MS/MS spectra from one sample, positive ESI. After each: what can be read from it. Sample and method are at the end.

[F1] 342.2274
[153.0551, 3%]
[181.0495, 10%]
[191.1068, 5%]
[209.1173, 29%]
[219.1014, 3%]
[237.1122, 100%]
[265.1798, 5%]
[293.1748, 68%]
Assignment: Likely formula C18H28O5 ([M+NH4]+, ion C18H32NO5+). Much of the strong signal is not assigned to this ion. RT 10.2 min.

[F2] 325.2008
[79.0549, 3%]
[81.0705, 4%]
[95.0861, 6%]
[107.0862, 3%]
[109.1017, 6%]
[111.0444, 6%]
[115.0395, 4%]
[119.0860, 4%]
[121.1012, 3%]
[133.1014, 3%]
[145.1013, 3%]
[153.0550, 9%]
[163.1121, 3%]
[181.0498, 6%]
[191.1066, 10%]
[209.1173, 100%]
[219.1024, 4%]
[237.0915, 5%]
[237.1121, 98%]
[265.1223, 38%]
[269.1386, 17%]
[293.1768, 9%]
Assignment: Likely formula C18H28O5 ([M+H]+, ion C18H29O5+). Confidence 0.86. RT 10.2 min.
Assigned peaks: 269.1386 C14H21O5+ (C4H8 lost) | 237.1121 C13H17O4+ (C5H12O lost) | 209.1173 C12H17O3+ | 191.1066 C12H15O2+ | 181.0498 C9H9O4+ | 153.0550 C8H9O3+ | 119.0860 C9H11+ | 111.0444 C6H7O2+ | 109.1017 C8H13+ | 95.0861 C7H11+

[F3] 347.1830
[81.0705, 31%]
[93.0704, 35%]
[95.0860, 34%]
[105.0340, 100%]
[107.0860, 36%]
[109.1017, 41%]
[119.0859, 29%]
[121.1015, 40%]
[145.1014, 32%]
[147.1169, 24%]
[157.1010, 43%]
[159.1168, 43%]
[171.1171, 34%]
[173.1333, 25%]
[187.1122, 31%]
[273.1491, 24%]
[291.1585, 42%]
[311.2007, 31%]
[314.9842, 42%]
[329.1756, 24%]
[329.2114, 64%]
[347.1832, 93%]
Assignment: Likely formula C18H28O5 ([M+Na]+, ion C18H28NaO5+). Confidence 0.83. RT 10.2 min.
Assigned peaks: 347.1832 precursor | 291.1585 C15H24NaO4+ (C3H4O lost) | 273.1491 C17H21O3+ (CH7NaO2 lost) | 187.1122 C13H15O+ | 173.1333 C13H17+ | 171.1171 C13H15+ | 159.1168 C12H15+ | 147.1169 C11H15+ | 121.1015 C9H13+ | 119.0859 C9H11+ | 109.1017 C8H13+ | 107.0860 C8H11+ | 105.0340 C7H5O+ | 95.0860 C7H11+ | 93.0704 C7H9+ | 81.0705 C6H9+

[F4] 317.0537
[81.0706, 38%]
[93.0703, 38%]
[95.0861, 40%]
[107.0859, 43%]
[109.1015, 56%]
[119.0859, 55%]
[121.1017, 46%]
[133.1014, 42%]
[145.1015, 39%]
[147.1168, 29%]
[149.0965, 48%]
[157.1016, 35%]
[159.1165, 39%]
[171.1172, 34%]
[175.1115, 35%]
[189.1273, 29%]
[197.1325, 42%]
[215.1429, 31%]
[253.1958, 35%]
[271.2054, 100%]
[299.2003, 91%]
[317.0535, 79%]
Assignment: Low-mass fragments fit 109.1015 C8H13+, 107.0859 C8H11+, 95.0861 C7H11+, 93.0703 C7H9+. RT 10.2 min.

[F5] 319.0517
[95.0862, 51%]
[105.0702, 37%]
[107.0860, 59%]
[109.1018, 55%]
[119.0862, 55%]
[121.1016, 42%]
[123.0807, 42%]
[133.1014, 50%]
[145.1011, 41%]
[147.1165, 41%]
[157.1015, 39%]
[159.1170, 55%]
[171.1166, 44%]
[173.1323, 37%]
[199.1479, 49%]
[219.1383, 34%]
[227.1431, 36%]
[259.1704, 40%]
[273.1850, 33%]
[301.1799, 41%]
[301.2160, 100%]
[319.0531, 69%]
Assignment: Low-mass fragments fit 109.1018 C8H13+, 107.0860 C8H11+, 105.0702 C8H9+, 95.0862 C7H11+. RT 10.2 min.

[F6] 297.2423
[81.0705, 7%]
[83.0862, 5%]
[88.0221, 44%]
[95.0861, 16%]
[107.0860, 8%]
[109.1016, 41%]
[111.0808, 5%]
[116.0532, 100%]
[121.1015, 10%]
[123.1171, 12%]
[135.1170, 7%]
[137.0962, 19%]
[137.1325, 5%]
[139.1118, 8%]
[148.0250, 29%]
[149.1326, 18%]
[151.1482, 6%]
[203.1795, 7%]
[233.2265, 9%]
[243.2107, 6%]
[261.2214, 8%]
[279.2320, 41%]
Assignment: Composition C18H33O3+; not identified further. Much of the strong signal is not assigned to this ion. RT 10.2 min.

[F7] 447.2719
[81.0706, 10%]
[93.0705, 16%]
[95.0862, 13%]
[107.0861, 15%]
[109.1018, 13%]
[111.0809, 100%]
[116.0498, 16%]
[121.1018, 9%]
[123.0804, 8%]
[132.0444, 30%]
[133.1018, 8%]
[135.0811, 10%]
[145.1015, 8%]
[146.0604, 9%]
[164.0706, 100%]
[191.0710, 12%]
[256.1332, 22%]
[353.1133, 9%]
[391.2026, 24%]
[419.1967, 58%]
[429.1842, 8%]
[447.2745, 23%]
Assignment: Composition C24H40NaO6+; not identified further. This ion alone may not settle the call. RT 10.2 min.

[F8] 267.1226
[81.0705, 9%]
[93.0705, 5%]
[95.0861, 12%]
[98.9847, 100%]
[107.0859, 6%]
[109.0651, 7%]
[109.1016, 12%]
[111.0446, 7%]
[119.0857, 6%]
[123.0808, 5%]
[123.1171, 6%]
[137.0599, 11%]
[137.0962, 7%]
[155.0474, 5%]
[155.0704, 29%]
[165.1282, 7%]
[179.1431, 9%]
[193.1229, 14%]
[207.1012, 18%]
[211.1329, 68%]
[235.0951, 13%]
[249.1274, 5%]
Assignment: Best ion formula, uncertain: C14H19O5+. Confidence 0.75. RT 10.2 min.
Assigned peaks: 211.1329 C12H19O3+ (C2O2 lost) | 193.1229 C12H17O2+ (C2H2O3 lost) | 179.1431 C12H19O+ (C2O4 lost) | 165.1282 C11H17O+ | 155.0704 C8H11O3+ | 137.0962 C9H13O+ | 137.0599 C8H9O2+ | 123.1171 C9H15+ | 123.0808 C8H11O+ | 119.0857 C9H11+ | 111.0446 C6H7O2+ | 109.1016 C8H13+ | 109.0651 C7H9O+ | 107.0859 C8H11+ | 95.0861 C7H11+ | 93.0705 C7H9+ | 81.0705 C6H9+

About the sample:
Source given for the study: environmental samples
Acquired on: Q Exactive
Preparation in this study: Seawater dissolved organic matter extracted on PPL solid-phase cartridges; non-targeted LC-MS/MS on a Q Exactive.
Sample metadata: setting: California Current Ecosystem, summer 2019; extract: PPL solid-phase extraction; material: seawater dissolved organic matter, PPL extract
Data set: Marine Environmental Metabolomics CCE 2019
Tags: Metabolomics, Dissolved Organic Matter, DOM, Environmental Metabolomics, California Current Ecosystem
